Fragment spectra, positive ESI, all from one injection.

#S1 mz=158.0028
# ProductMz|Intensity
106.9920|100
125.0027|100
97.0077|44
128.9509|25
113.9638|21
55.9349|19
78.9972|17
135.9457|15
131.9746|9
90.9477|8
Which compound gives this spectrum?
No confident match or formula. RT = 207 s

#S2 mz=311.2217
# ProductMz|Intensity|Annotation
156.0768|100|
156.0114|82|
107.0856|80|C8H11+
107.0492|73|C7H7O+
193.1591|61|C13H21O+
127.1119|53|C8H15O+
108.0444|51|
123.0806|50|C8H11O+
155.1066|45|C9H15O2+
211.1694|42|C13H23O2+
What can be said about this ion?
Composition C18H31O4+; not identified further. Estimated probability 0.99. RT = 208 s

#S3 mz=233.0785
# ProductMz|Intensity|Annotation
233.0784|100|C11H14NaO4+ precursor
97.0648|14|C6H9O+
164.9299|11|
193.9306|11|
57.0340|10|C3H5O+
95.0856|10|C7H11+
83.0493|8|C5H7O+
145.0650|8|C10H9O+ loss of CH5NaO3
186.0916|8|
99.0440|7|C5H7O2+
Identity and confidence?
Ion formula probably C11H14NaO4+. Estimated probability 0.57. RT = 208 s

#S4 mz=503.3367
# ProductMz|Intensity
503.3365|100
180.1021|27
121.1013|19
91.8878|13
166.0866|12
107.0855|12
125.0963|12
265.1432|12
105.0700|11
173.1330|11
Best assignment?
Low-mass fragments fit 173.1330 C13H17+, 125.0963 C8H13O+, 121.1013 C9H13+, 107.0855 C8H11+, 105.0700 C8H9+. RT = 210 s

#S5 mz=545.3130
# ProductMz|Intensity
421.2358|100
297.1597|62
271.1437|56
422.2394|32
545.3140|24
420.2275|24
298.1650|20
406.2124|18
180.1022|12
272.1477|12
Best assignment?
Not annotated. RT = 210 s

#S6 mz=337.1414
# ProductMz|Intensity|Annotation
337.1413|100|C19H22NaO4+ precursor
176.0707|10|
292.1181|10|
173.0576|8|C9H10NaO2+
224.0918|7|
107.0856|6|C8H11+
143.1067|6|C8H15O2+
246.1129|6|
130.0654|6|
320.1128|6|
Annotation?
Ion formula probably C19H22NaO4+. This scan alone may not settle the call. Estimated probability 0.69. RT = 213 s

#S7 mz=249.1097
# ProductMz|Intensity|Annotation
249.1097|100|C12H18NaO4+ precursor
231.1410|5|
124.0872|3|
147.1169|3|C11H15+
71.0493|2|C4H7O+
125.0905|2|
145.1011|2|C11H13+
137.0964|2|C9H13O+
121.1012|2|C9H13+
93.0698|2|C7H9+
Which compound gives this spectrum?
Ion formula probably C12H18NaO4+. This scan alone may not settle the call. Estimated probability 0.78. RT = 213 s

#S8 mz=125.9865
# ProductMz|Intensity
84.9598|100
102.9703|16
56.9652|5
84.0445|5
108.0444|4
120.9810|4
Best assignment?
Reads as calcium adduct ion (CaC3H4NO2+). Estimated probability 0.65. RT = 214 s

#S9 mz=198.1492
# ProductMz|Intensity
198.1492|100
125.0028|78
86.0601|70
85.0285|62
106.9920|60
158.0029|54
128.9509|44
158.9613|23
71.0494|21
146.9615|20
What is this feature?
Composition C11H20NO2+; not identified further. This scan alone may not settle the call. RT = 215 s

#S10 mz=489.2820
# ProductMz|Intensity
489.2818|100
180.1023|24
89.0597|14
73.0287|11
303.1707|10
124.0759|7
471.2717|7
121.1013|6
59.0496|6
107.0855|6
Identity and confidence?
Tentative formulas, best first: C23H41N2O9+ (score 0.09, explains 81%). Precursor loses H2O to 471.2717. Low-mass fragments fit 124.0759 C7H10NO+, 121.1013 C9H13+, 107.0855 C8H11+, 89.0597 C4H9O2+, 73.0287 C3H5O2+, 59.0496 C3H7O+. Possible markers: 89.0597 (polyethylene glycol unit). RT = 217 s

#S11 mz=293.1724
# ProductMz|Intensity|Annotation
293.1723|100|C15H26NaO4+ precursor
157.0496|47|C7H9O4+
209.1175|35|C12H17O3+ loss of C3H9NaO
127.1120|13|C8H15O+
107.0856|9|C8H11+
95.0855|9|C7H11+
125.0599|8|C7H9O2+
203.0913|8|
121.1012|8|C9H13+
247.0854|8|
Best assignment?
Ion formula probably C15H26NaO4+. The call may need more than this one scan. Estimated probability 0.52. RT = 218 s

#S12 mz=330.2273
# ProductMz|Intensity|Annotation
209.1175|100|
295.1905|60|C17H27O4+ loss of H2O + NH3
158.1540|33|C9H20NO+
210.1209|17|
296.1938|13|
149.0599|11|C9H9O2+
127.1121|11|C8H15O+
125.0599|11|C7H9O2+
95.0856|11|C7H11+
277.1797|11|C17H25O3+ loss of 2 H2O + NH3
Which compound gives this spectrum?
Composition C17H32NO5+; not identified further. Estimated probability 0.97. RT = 218 s

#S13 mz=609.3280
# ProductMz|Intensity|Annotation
180.1021|100|C10H14NO2+
303.1703|37|C17H23N2O3+
181.1055|11|
124.0759|11|C7H10NO+
304.1737|8|
317.1494|2|
Annotation?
Ion formula probably C33H45N4O7+. Likely class: Tetrapyrroles and derivatives. Estimated probability 0.87. RT = 218 s

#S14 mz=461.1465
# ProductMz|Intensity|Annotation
389.0888|100|C18H15ClN6NaO+ loss of C4H8O
361.0825|87|C18H15ClN4NaO+
332.0686|41|
391.0859|23|
461.1458|19|C22H23ClN6NaO2+ precursor
390.0917|18|
363.0790|16|
362.0862|16|
404.1264|11|
207.0917|11|
Annotation?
Ion formula probably C22H23ClN6NaO2+. Estimated probability 0.62. RT = 219 s

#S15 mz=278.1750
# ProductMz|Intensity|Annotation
86.0965|100|C5H12N+ (*N1CCCCC1)
278.1749|61|C16H24NO3+ precursor
157.0495|15|
168.1383|7|C10H18NO+ (*CCCCC(=O)N1CCCCC1)
87.0998|7|
112.0758|6|C6H10NO+ (*C(=O)N1CCCCC1)
158.0530|6|
149.0233|5|C8H5O3+
149.0596|5|C9H9O2+
193.0861|3|
Which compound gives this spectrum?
[M+H]+ of C16H23NO3, probably O=C(CCCCc1ccc(O)c(O)c1)N1CCCCC1. Likely class: Piperidines. Estimated probability 0.77. RT = 219 s.
Chance of each structure for C16H23NO3 [M+H]+: O=C(CCCCc1ccc(O)c(O)c1)N1CCCCC1 (0.77); not listed (0.23)

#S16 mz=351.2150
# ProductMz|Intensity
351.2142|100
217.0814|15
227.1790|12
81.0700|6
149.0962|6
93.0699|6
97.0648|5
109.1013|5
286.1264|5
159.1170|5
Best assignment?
Low-mass fragments fit 159.1170 C12H15+, 149.0962 C10H13O+, 109.1013 C8H13+, 97.0648 C6H9O+, 93.0699 C7H9+, 81.0700 C6H9+. RT = 220 s

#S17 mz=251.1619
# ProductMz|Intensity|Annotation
251.1617|100|C13H24NaO3+ precursor
233.1526|4|
247.0858|4|
229.0746|2|
95.0854|2|C7H11+
119.0856|2|C9H11+
203.0959|2|
175.1116|2|
71.0494|2|C4H7O+
93.0700|2|C7H9+
Best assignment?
Ion formula probably C13H24NaO3+. This scan alone may not settle the call. Estimated probability 0.73. RT = 220 s

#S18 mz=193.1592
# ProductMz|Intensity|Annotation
135.1170|100|C10H15+ loss of C3H6O
175.1483|42|C13H19+ loss of H2O
133.1014|35|C10H13+ loss of C3H8O
107.0856|24|C8H11+ loss of C5H10O
119.0857|17|C9H11+ loss of C4H10O
93.0699|15|C7H9+
193.1590|14|C13H21O+ precursor
136.1205|12|
137.0964|8|C9H13O+ loss of C4H8
170.9731|8|
Annotation?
Likely formula C13H20O ([M+H]+, ion C13H21O+). Estimated probability 0.78. RT = 220 s.
Chance of each structure for C13H20O [M+H]+: Ionone, CC(=O)C=CC1C(C)=CCCC1(C)C (0.10); 1-(3-methyl-6-prop-1-en-2-ylcyclohex-2-en-1-yl)propan-2-one, C=C(C)C1CCC(C)=CC1CC(C)=O (0.05); pseudoionone, CC(=O)C=CC=C(C)CCC=C(C)C (0.04); not listed (0.81)

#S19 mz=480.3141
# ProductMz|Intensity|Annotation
382.3468|100|C27H44N+ loss of H2O4S
480.3136|35|C27H46NO4S+ precursor
383.3495|30|
400.3570|26|C27H46NO+ loss of SO3
359.1595|20|
358.1519|13|
166.0859|11|C9H12NO2+
99.0440|8|C5H7O2+
130.0652|7|C9H8N+
401.3620|7|
What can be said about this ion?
Ion formula probably C27H46NO4S+. Estimated probability 0.89. RT = 221 s

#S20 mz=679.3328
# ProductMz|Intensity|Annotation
192.1021|100|C11H14NO2+
166.0862|26|C9H12NO2+
301.1546|25|C17H21N2O3+
204.1022|19|C12H14NO2+
264.0867|19|C13H14NO5+
317.1862|13|C18H25N2O3+
343.1650|13|C19H23N2O4+
193.1057|12|
124.0757|12|C7H10NO+
266.1029|11|C13H16NO5+
Annotation?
Ion formula probably C34H48N4NaO9+. Another ion of the same compound would help confirm this. Estimated probability 0.55. RT = 221 s

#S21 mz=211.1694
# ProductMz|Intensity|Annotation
149.0598|100|
135.1170|67|C10H15+ loss of C3H8O2
99.0441|53|C5H7O2+
105.0336|52|
175.1483|38|C13H19+ loss of 2 H2O
133.1014|30|C10H13+ loss of C3H10O2
119.0857|19|
107.0856|16|C8H11+
95.0855|15|C7H11+
141.0912|14|C8H13O2+ loss of C5H10
What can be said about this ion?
Likely formula C13H22O2 ([M+H]+, ion C13H23O2+). Estimated probability 0.99. RT = 222 s

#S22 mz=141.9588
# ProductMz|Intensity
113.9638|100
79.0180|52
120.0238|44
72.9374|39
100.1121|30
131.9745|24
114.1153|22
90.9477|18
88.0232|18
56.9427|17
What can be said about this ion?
Reads as iron adduct ion (FeC3H4NO2+). Estimated probability 0.97. RT = 222 s

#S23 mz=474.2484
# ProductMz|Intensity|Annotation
227.1795|100|C17H23+
351.1957|61|C23H27O3+
95.0492|38|C6H7O+
369.2065|35|C23H29O4+
228.1828|23|
381.1686|21|C23H25O5+ loss of C3H11NO2
59.0496|20|C3H7O+
370.2093|20|
352.1993|19|
124.0758|18|C7H10NO+
What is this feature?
Ion formula probably C26H36NO7+. Another ion of the same compound would help confirm this. Estimated probability 0.62. RT = 222 s

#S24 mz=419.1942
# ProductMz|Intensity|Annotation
419.1942|100|C23H28N2NaO4+ precursor
294.1100|50|C16H17NNaO3+
188.0685|16|C9H11NNaO2+
295.1137|9|
99.0441|9|C5H7O2+
294.1350|9|C16H19N2NaO2+•
147.0656|9|C6H11O4+
295.1396|4|
146.0580|3|C7H9NNaO+
123.0807|3|C8H11O+
Identity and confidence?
Ion formula probably C23H28N2NaO4+. Estimated probability 0.60. RT = 223 s

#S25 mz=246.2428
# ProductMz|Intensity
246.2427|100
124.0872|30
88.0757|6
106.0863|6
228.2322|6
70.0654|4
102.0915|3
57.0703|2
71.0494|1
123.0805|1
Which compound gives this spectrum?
Composition C14H32NO2+; not identified further. RT = 223 s

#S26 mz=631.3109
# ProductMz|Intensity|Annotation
329.1472|100|
202.0843|54|C10H13NNaO2+
204.0634|21|C9H11NNaO3+
132.0422|19|C6H7NNaO+
330.1499|17|
325.1530|16|C17H22N2NaO3+
205.0716|13|
91.8885|8|
203.0879|7|
180.1026|7|C10H14NO2+
Annotation?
Ion formula probably C33H44N4NaO7+. Estimated probability 0.51. RT = 225 s.
Chance of each structure for C33H44N4O7 [M+Na]+: CCC1=C(C)C(Cc2[nH]c(Cc3[nH]c(CC4NC(=O)C(C)=C4CCO)c(C)c3CCC(=O)O)c(CCC(=O)O)c2C)NC1=O (0.25); not listed (0.75)

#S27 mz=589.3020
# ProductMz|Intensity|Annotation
464.2178|100|C26H30N3O5+
346.1913|85|C22H24N3O+
348.2070|80|C22H26N3O+
465.2238|76|
333.1833|46|C21H23N3O+•
299.1391|41|C17H19N2O3+
406.2122|38|C24H28N3O3+
343.1652|34|C19H23N2O4+
466.2310|30|
421.2358|25|C25H31N3O3+•
Which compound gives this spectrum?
Likely formula C33H40N4O6 ([M+H]+, ion C33H41N4O6+). Estimated probability 0.83. RT = 225 s.
Chance of each structure for C33H40N4O6 [M+H]+: CC=C1C(=CC2=NC(=Cc3[nH]c(CC4NC(=O)C(CC)=C4C)c(C)c3CCC(=O)O)C(CCC(=O)O)=C2C)NC(=O)C1C (in silico) (0.10); not listed (0.90)

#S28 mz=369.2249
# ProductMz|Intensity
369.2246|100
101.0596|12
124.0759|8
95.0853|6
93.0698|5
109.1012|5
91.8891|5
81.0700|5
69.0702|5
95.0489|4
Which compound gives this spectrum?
Low-mass fragments fit 124.0759 C7H10NO+, 109.1012 C8H13+, 101.0596 C5H9O2+, 95.0853 C7H11+, 95.0489 C6H7O+, 93.0698 C7H9+, 81.0700 C6H9+, 69.0702 C5H9+. RT = 227 s

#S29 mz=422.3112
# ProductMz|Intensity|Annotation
277.2161|100|C18H29O2+
81.0700|84|C6H9+
125.0963|68|C8H13O+
173.1172|67|C9H17O3+
67.0545|64|C5H7+
189.1124|64|C9H17O4+
195.1383|61|C12H19O2+
123.1169|45|C9H15+
97.1012|45|C7H13+
99.0805|43|C6H11O+
Annotation?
Likely the lipid MG 18:1;O3 (C21H40O7, [M+NH4]+). Estimated probability 0.84. RT = 227 s

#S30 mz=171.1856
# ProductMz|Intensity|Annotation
100.1121|100|C6H14N+ loss of C4H9N
150.0143|19|
142.1466|16|
89.0709|12|
148.9771|12|
122.0194|11|
130.9667|9|
88.9526|9|
128.1435|8|C8H18N+ loss of C2H5N
72.0446|7|
What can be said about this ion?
Likely formula C10H22N2 ([M+H]+, ion C10H23N2+). Estimated probability 0.84. RT = 229 s

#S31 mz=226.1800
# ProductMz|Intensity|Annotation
226.1800|100|C13H24NO2+ precursor
180.1747|72|C12H22N+ loss of CH2O2
90.9766|72|
209.1537|56|C13H21O2+ loss of NH3
163.1480|40|C12H19+ loss of CH5NO2
81.0700|36|C6H9+
107.0856|29|C8H11+
95.0855|29|C7H11+
83.0856|27|C6H11+
121.1014|26|C9H13+
Best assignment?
Ion formula probably C13H24NO2+. Estimated probability 0.88. RT = 229 s

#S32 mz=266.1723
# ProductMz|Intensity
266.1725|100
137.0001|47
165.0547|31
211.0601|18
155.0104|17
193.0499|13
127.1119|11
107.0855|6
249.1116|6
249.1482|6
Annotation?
Low-mass fragments fit 127.1119 C8H15O+. RT = 229 s

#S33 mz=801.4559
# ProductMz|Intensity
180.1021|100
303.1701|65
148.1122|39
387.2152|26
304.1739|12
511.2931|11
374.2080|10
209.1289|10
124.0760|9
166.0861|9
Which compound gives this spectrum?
Low-mass fragments fit 148.1122 C10H14N+, 124.0760 C7H10NO+. RT = 231 s

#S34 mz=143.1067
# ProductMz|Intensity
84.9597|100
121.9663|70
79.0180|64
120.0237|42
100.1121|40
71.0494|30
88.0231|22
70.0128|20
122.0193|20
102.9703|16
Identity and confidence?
Ion formula probably C8H15O2+. Some main peaks are unassigned, so the spectrum may be mixed. RT = 231 s

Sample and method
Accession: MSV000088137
